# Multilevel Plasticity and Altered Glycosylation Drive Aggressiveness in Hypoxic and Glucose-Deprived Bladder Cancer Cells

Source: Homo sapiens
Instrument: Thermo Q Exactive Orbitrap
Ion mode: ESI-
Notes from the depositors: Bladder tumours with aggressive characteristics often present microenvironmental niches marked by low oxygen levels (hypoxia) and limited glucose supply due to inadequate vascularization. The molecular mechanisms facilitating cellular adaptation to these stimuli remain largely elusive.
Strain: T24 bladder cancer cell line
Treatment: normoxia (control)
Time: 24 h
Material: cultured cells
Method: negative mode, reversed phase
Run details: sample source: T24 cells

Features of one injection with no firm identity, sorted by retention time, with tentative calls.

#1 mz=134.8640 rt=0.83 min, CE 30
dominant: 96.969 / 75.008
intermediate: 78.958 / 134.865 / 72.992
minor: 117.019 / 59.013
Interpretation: Unknown. The spectrum may be mixed.

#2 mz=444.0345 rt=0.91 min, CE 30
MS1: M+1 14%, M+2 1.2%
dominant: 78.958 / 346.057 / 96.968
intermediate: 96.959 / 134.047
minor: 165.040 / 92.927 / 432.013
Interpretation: Best ion formula, uncertain: C10H16N5O11P2-. Confidence 0.79.
Peaks:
- m/z 78.958 O3P-
- m/z 96.968 H2O4P-
- m/z 346.057 C10H13N5O7P- (H3PO4 lost)

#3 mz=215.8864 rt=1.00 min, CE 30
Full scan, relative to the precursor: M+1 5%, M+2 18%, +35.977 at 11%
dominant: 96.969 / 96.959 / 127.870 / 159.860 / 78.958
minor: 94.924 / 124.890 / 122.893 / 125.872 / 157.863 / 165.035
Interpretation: Reads as inorganic or metal-containing ion. Confidence 0.80.

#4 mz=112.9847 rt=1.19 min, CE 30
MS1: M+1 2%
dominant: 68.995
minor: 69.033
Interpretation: [M-H]- of C2HF3O2; a weak lead is Trifluoroacetic acid, O=C(O)C(F)(F)F or something close to it. Likely class: Carboxylic acids and derivatives. Confidence 0.52.
Candidates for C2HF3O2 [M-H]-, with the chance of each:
- 0.49 Trifluoroacetic acid, O=C(O)C(F)(F)F
- 0.51 none of these
Peaks:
- m/z 68.995 CF3- (CO2 lost)

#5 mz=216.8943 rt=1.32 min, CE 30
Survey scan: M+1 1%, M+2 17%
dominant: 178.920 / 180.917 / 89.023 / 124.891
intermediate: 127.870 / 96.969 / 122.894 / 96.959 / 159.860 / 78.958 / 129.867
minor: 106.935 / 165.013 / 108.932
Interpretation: Reads as inorganic or metal-containing ion. Confidence 0.80.

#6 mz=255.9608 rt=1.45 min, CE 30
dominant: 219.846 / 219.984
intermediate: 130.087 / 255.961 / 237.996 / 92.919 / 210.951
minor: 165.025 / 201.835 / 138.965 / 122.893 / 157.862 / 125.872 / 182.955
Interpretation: Reads as inorganic or metal-containing ion. Confidence 0.65. The spectrum may be mixed.

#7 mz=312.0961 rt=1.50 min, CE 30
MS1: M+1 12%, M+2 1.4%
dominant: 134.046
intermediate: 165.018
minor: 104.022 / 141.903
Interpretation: [M+HCOO]- of C10H13N5O4; a weak lead is Adenosine, Nc1ncnc2c1ncn2C1OC(CO)C(O)C1O or something close to it. Confidence 0.52.
Candidates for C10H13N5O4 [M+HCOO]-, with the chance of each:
- 0.41 Adenosine, Nc1ncnc2c1ncn2C1OC(CO)C(O)C1O
- 0.59 none of these
Peaks:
- m/z 165.018 C8H5O4- (C3H9N5O2 lost)

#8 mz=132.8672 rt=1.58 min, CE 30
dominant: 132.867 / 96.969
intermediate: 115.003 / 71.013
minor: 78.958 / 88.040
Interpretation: Unknown.

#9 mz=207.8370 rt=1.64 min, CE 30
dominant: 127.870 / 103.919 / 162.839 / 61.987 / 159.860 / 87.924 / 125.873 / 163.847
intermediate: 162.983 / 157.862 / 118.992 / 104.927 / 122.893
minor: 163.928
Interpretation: Reads as inorganic or metal-containing ion. Confidence 0.80. The spectrum may be mixed.

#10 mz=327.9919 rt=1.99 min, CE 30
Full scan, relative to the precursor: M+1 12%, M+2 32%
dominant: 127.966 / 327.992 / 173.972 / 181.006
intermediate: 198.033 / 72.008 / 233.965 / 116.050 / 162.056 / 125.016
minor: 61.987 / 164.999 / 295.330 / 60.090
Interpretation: Tentative formulas, best first: C9H13ClNO6P2-, score 0.15.

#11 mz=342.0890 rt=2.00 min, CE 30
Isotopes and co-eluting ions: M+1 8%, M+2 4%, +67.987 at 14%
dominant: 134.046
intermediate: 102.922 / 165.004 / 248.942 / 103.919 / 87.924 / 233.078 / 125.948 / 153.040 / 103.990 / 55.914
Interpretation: No annotation.

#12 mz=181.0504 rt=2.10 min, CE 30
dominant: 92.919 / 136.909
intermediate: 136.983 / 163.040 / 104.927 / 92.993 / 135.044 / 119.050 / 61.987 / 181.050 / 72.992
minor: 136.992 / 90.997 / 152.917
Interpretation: Unknown. The spectrum may be mixed.

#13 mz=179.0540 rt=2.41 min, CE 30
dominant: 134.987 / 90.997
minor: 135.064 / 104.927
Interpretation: Best ion formula, uncertain: C9H8NO3-. What was isolated is the M+1 isotope of that ion. The spectrum may be mixed.

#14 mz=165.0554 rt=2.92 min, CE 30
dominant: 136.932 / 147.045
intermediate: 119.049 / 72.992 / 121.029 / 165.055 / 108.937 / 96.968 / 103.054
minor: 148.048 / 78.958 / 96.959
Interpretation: Ion formula C9H9O3-; adduct and structure open. Likely class: Phenylpropanoic acids. Confidence 1.00. The spectrum may be mixed.
Peaks:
- m/z 72.992 C2HO3- (C7H8 lost)
- m/z 103.054 C8H7- (CH2O3 lost)
- m/z 119.049 C8H7O- (CH2O2 lost)
- m/z 121.029 C7H5O2- (C2H4O lost)
- m/z 147.045 C9H7O2- (H2O lost)
- m/z 165.055 precursor

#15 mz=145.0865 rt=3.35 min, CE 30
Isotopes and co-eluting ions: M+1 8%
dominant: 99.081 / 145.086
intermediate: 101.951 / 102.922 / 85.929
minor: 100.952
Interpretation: Mass differences fit CH2O2 to 99.081. Tentative formulas, best first: C7H13O3-, score 0.93.

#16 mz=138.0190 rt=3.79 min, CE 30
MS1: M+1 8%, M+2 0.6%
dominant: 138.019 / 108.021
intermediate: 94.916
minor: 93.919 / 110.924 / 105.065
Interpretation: Best ion formula, uncertain: C6H4NO3-.

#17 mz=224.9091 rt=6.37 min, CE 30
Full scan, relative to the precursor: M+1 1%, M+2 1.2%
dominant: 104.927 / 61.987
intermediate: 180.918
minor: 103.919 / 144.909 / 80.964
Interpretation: Reads as inorganic or metal-containing ion. Confidence 0.80.

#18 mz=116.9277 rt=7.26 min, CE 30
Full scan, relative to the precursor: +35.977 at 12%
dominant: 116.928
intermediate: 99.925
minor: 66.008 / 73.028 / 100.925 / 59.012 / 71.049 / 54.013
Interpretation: No confident match or formula.

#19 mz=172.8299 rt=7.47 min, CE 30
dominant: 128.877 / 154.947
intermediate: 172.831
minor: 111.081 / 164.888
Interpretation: Reads as inorganic or metal-containing ion. Confidence 0.80. The spectrum may be mixed.

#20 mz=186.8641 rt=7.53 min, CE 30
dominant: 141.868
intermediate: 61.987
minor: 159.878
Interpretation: Reads as inorganic or metal-containing ion. Confidence 0.80. The spectrum may be mixed.

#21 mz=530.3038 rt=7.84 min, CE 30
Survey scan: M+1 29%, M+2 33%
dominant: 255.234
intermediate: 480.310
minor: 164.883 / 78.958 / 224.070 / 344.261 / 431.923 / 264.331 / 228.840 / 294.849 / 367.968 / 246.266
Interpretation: Probably LPC 16:0, C24H50NO7P, as [M+Cl]-. Confidence 0.82.
Peaks:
- m/z 255.234 C16H31O2-

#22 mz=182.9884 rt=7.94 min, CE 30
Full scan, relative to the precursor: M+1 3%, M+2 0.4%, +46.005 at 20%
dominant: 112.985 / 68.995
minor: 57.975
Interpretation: Ion formula C3HF6O2-; adduct and structure open. Confidence 0.92.
Peaks:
- m/z 68.995 CF3- (C2HF3O2 lost)
- m/z 112.985 C2F3O2- (CHF3 lost)

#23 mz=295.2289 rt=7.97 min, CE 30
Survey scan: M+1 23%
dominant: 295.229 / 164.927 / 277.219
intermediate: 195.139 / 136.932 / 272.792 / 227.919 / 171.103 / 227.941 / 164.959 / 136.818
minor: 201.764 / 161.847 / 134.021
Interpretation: Likely formula C18H32O3 ([M-H]-, ion C18H31O3-).

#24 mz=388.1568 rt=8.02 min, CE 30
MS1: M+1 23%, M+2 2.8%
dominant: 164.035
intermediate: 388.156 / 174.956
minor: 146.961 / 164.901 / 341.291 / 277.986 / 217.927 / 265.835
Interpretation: Tentative formulas, best first: C16H26N3O6S-, score 0.09.

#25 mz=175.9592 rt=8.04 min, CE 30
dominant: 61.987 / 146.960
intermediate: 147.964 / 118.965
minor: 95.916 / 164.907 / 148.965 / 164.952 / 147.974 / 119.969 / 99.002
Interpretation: Reads as inorganic or metal-containing ion. Confidence 0.80. The spectrum may be mixed.

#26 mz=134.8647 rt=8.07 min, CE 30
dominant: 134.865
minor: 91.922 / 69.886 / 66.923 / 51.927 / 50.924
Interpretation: Reads as inorganic or metal-containing ion. Confidence 0.65.

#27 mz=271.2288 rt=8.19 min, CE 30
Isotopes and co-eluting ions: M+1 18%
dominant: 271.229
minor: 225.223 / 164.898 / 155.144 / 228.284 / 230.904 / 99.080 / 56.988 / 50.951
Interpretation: Best ion formula, uncertain: C16H31O3-.

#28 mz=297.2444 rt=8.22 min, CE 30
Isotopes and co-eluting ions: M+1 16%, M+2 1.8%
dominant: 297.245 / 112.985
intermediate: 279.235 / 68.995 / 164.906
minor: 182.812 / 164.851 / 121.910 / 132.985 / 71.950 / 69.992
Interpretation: Best ion formula, uncertain: C18H33O3-.

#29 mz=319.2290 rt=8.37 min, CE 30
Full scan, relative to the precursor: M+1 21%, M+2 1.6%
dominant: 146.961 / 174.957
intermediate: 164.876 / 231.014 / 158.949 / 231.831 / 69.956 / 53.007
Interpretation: Best ion formula, uncertain: C20H31O3-. Much of the strong signal is not assigned to this ion.
